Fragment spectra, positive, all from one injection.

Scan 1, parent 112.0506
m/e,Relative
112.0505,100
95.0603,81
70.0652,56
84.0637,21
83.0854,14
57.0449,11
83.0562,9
By mass alone: 57.0449 C2H5N2+. Observed at 5.3 min. Energy setting: 40.

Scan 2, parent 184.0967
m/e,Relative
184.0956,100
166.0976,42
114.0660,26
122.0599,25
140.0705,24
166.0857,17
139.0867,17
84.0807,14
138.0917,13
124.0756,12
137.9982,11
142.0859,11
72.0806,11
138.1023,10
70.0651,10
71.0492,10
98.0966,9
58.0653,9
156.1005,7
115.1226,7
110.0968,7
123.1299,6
Best ion formula, uncertain: C9H14NO3+. Estimated probability 0.89. The spectrum may be mixed. Observed at 5.4 min. Energy setting: 40.
Peaks: m/z 58.0653 C3H8N+; m/z 70.0651 C4H8N+; m/z 71.0492 C4H7O+; m/z 72.0806 C4H10N+; m/z 84.0807 C5H10N+; m/z 98.0966 C6H12N+ (loss of C3H2O3); m/z 110.0968 C7H12N+ (loss of C2H2O3); m/z 122.0599 C7H8NO+ (loss of C2H6O2); m/z 124.0756 C7H10NO+ (loss of C2H4O2); m/z 138.0917 C8H12NO+ (loss of CH2O2); m/z 140.0705 C7H10NO2+ (loss of C2H4O); m/z 142.0859 C7H12NO2+ (loss of C2H2O); m/z 166.0857 C9H12NO2+ (loss of H2O); m/z 184.0956 precursor

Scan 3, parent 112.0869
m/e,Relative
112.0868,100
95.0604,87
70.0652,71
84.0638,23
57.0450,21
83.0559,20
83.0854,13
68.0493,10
Losses from the precursor: NH3 to 95.0604. Candidate ion formulas, none certain: C5H10N3+ 0.95. The first would be C5H9N3 as [M+H]+. Under C5H10N3+: main product ions: 95.0604 C5H7N2+, 70.0652 C4H8N+, 68.0493 C4H6N+, 57.0450 C2H5N2+. The spectrum may be mixed. Observed at 5.4 min. Energy setting: 40.

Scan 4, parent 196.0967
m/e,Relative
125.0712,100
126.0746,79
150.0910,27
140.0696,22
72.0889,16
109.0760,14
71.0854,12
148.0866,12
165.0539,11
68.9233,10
Ion C10H14NO3+, likely [M+H]+ of C10H13NO3; structure open. Much of the strong signal is not assigned to this ion. The spectrum may be mixed. Observed at 5.5 min. Energy setting: 40.

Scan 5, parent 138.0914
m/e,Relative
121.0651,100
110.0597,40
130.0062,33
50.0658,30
Ion C8H12NO+, likely [M+H]+ of C8H11NO; structure open. Estimated probability 0.86. The spectrum may be mixed. Observed at 5.5 min. Energy setting: 40.
Peaks: m/z 110.0597 C6H8NO+ (loss of C2H4); m/z 121.0651 C8H9O+ (loss of NH3)
Ranked candidates for C8H11NO [M+H]+: 0.30 Tyramine, NCCc1ccc(O)cc1; 0.04 2-(6-aminocyclohexa-2,4-dien-1-ylidene)ethanol, NC1C=CC=CC1=CCO; 0.66 other

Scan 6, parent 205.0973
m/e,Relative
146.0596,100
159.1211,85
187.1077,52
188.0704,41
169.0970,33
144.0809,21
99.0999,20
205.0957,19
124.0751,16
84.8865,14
Losses from the precursor: NH3 to 188.0704. By mass alone: 146.0596 C9H8NO+, 144.0809 C10H10N+. Observed at 5.5 min. Energy setting: 40.

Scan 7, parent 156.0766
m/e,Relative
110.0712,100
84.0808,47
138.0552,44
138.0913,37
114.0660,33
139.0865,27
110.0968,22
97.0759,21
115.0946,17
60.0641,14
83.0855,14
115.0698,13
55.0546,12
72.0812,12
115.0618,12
Ion C6H10N3O2+, likely [M+H]+ of C6H9N3O2; structure open. Estimated probability 0.87. The spectrum may be mixed. Observed at 5.7 min. Energy setting: 40.
Peaks: m/z 55.0546 C4H7+; m/z 72.0812 C4H10N+ (loss of C2N2O2); m/z 84.0808 C5H10N+ (loss of CN2O2); m/z 97.0759 C5H9N2+ (loss of CHNO2); m/z 110.0712 C5H8N3+ (loss of CH2O2); m/z 114.0660 C4H8N3O+ (loss of C2H2O)
Ranked candidates for C6H9N3O2 [M+H]+: 0.39 histidine, NC(Cc1c[nH]cn1)C(=O)O; 0.61 other

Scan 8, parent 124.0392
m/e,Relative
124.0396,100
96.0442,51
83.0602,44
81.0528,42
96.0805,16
Ion C6H6NO2+, likely [M+H]+ of C6H5NO2; structure open. The spectrum may be mixed. Observed at 5.7 min. Energy setting: 40.

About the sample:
Source given for the study: Homo sapiens
Mass spectrometer: Thermo Q Exactive Plus Orbitrap
Study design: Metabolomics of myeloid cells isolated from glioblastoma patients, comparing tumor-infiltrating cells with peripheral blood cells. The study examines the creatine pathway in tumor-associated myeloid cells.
Sample metadata: material: Brain; chromatography: HILIC; Water''s Xbridge amide (100 x 3mm, 3.5 um)
Project: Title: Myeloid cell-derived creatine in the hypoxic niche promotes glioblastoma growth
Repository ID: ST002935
